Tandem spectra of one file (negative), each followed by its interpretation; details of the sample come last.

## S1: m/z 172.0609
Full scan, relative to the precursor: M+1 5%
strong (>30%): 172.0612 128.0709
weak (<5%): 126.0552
Composition C7H10NO4-; not identified further. This scan alone may not settle the call. Retention time: 597 s.

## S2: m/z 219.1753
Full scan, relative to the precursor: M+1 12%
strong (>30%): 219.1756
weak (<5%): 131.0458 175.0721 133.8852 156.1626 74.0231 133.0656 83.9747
Best ion formula, uncertain: C15H23O-. This scan alone may not settle the call. Retention time: 512 s.

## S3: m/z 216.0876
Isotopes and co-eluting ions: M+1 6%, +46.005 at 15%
strong (>30%): 216.0876 [C9H14NO5- (precursor)] 128.0346 [C5H6NO3- loss of C4H8O2] 87.0442 172.0975 [C8H14NO3- loss of CO2] 198.0769 [C9H12NO4- loss of H2O] 102.0551
medium (5-30%): 128.1076 [C7H14NO- loss of C2O4] 146.0454 [C5H8NO4- loss of C4H6O] 86.0602
weak (<5%): 154.0869 [C8H12NO2- loss of CH2O3] 156.0296 [C6H6NO4- loss of C3H8O] 115.0394 [C5H7O3- loss of C4H7NO2]
Likely formula C9H15NO5 ([M-H]-, ion C9H14NO5-). This scan alone may not settle the call. Retention time: 545 s.
Candidates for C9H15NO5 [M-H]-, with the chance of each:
2-(butanoylamino)pentanedioic acid, CCCC(=O)NC(CCC(=O)O)C(=O)O 0.24
2-(2-methylpropanoylamino)pentanedioic acid, CC(C)C(=O)NC(CCC(=O)O)C(=O)O (in silico) 0.06
other 0.70

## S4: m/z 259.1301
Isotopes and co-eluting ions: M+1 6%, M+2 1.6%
strong (>30%): 259.1310 [C11H19N2O5- (precursor)] 130.0866 [C6H12NO2- loss of C5H7NO3] 241.1198 [C11H17N2O4- loss of H2O]
medium (5-30%): 128.0345 197.1299 [C10H17N2O2- loss of CH2O3] 215.1405 [C10H19N2O3- loss of CO2] 185.0820 [C9H13O4- loss of C2H6N2O] 171.1503 [C9H19N2O- loss of C2O4]
weak (<5%): 215.0829
Composition C11H19N2O5-; not identified further. Likely class: Carboxylic acids and derivatives. This scan alone may not settle the call. Retention time: 543 s.

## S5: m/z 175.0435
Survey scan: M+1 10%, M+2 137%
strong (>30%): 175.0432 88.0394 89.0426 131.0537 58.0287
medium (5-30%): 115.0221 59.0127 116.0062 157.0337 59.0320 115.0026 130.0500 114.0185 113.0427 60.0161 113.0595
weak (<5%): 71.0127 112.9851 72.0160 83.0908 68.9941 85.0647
Precursor loses H2O to 157.0337, CO2 to 131.0537, C2H4O2 to 115.0221, C3H2O3 to 89.0426. Retention time: 710 s.

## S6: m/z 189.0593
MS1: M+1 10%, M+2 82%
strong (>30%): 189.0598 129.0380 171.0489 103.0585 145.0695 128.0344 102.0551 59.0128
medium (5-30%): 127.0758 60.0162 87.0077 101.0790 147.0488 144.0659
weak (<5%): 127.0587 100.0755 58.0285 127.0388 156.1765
Precursor loses H2O to 171.0489, CO2 to 145.0695, C2H4O2 to 129.0380, C3H2O3 to 103.0585. Tentative formulas, best first: C8H13O3S- (44% of fragment height). The first would be C8H14O3S as [M-H]-. Assuming C8H13O3S-: fragment formulas: 171.0489 C8H11O2S-, 147.0488 C6H11O2S-, 145.0695 C7H13OS-, 129.0380 C6H9OS-, 127.0758 C7H11O2-, 127.0587 C7H11S-, 103.0585 C5H11S-. Retention time: 678 s.

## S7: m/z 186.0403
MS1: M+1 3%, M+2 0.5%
strong (>30%): 142.0503 [C6H8NO3- loss of CO2] 186.0406 [C7H8NO5- (precursor)]
Likely formula C7H9NO5 ([M-H]-, ion C7H8NO5-). This scan alone may not settle the call. Retention time: 707 s.
Candidates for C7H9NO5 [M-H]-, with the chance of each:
6-oxopiperidine-2,4-dicarboxylic acid, O=C1CC(C(=O)O)CC(C(=O)O)N1 0.17
6-oxopiperidine-2,3-dicarboxylic acid, O=C1CCC(C(=O)O)C(C(=O)O)N1 0.06
O=C(O)C(=O)C1CNC(C(=O)O)C1 (in silico) 0.03
other 0.74

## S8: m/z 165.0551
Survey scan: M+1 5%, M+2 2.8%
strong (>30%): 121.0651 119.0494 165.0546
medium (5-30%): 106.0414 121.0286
Composition C9H9O3-; not identified further. This scan alone may not settle the call. Retention time: 306 s.

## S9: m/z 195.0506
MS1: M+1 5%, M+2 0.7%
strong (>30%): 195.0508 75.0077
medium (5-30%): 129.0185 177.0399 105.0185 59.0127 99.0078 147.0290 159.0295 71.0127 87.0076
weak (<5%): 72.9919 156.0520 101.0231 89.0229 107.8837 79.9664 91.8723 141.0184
Best ion formula, uncertain: C6H11O7-. The call may need more than this one scan. Retention time: 657 s.

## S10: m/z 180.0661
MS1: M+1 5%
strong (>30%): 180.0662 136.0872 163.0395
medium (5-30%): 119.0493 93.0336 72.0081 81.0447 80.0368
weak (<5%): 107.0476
Likely Tyrosine, NC(Cc1ccc(O)cc1)C(=O)O (C9H11NO3, [M-H]-). Retention time: 562 s.

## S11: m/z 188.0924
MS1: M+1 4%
strong (>30%): 188.0928 [C8H14NO4- (precursor)] 144.1023 [C7H14NO2- loss of CO2]
medium (5-30%): 142.0868 [C7H12NO2- loss of CH2O2] 98.0602
weak (<5%): 126.0553 [C6H8NO2- loss of C2H6O2] 130.0863 115.0753 74.0235 71.0128 170.0820 [C8H12NO3- loss of H2O]
Best ion formula, uncertain: C8H14NO4-. The call may need more than this one scan. Retention time: 417 s.

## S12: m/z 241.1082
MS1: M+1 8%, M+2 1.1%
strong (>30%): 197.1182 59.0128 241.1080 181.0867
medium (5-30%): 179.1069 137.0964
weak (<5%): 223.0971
Precursor loses CO2 to 197.1182, C2H4O2 to 181.0867. Retention time: 481 s.

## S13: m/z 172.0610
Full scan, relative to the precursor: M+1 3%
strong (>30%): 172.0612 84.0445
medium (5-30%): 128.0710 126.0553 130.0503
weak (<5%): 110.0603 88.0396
Precursor loses C2H2O to 130.0503, CO2 to 128.0710, CH2O2 to 126.0553. Retention time: 420 s.

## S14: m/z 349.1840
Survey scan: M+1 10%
strong (>30%): 174.0881 [C6H12N3O3- loss of C6H13N3O3] 131.0819
Composition C12H25N6O6-; not identified further. This scan alone may not settle the call. Retention time: 739 s.

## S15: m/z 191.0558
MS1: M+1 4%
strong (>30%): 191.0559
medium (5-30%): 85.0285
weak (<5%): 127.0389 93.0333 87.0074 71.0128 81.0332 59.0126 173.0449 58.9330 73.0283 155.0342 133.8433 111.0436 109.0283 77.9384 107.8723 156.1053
Best ion formula, uncertain: C7H11O6-. The call may need more than this one scan. Retention time: 546 s.

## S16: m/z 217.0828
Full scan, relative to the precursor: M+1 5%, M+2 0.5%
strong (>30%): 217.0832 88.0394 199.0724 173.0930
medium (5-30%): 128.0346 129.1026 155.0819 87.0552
Precursor loses H2O to 199.0724, CO2 to 173.0930, C5H7NO3 to 88.0394. Fragments with one fitting formula: 173.0930 C7H13N2O3-. Retention time: 729 s.

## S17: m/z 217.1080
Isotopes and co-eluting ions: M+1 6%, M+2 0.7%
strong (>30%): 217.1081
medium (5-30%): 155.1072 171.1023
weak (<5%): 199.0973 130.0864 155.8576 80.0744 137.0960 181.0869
Precursor loses H2O to 199.0973, CH2O2 to 171.1023. Retention time: 501 s.

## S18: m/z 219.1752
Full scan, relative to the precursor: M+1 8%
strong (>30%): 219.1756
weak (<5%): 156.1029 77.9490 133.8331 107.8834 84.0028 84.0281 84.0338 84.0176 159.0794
Composition C15H23O-; not identified further. This scan alone may not settle the call. Retention time: 430 s.

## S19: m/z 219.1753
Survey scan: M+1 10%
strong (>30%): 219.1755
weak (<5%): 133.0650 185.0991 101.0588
Best ion formula, uncertain: C15H23O-. This scan alone may not settle the call. Retention time: 597 s.

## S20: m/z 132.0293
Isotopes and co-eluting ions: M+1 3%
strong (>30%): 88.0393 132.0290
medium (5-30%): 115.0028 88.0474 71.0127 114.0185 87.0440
Precursor loses NH3 to 115.0028, CO2 to 88.0393. Retention time: 710 s.

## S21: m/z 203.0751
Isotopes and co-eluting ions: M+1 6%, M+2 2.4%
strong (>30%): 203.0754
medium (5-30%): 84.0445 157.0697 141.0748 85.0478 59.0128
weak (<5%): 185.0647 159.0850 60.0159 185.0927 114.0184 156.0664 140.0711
Best ion formula, uncertain: C8H12NO5-. What was isolated is the M+1 isotope of that ion. Retention time: 475 s.

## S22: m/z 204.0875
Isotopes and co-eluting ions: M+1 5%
strong (>30%): 204.0877 [C8H14NO5- (precursor)]
medium (5-30%): 158.0818 [C7H12NO3- loss of CH2O2] 186.0769 [C8H12NO4- loss of H2O] 140.0712 [C7H10NO2- loss of CH2O2 + H2O]
weak (<5%): 100.0396 [C4H6NO2- loss of C4H8O3] 85.0285 58.0289 116.0705 98.0600 162.0769 [C6H12NO4- loss of C2H2O] 84.0441 83.0998 202.0736 87.0078 74.9897
Composition C8H14NO5-; not identified further. This scan alone may not settle the call. Retention time: 456 s.

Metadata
Species: Homo sapiens
Mass spectrometer: Thermo Q Exactive HF hybrid Orbitrap
Study design: Global polar stool metabolomics in children at high risk of peanut allergy, comparing those who developed peanut allergy with those who stayed tolerant. Stool was sampled in infancy and again in mid-childhood from the same children.
Sample: clinical group: not peanut allergic (tolerant); material: feces; time: infancy; allergic infant: Tolerant infant; chromatography: HILIC; SeQuant ZIC-pHILIC (150 x 2.1 mm,5um)
Project: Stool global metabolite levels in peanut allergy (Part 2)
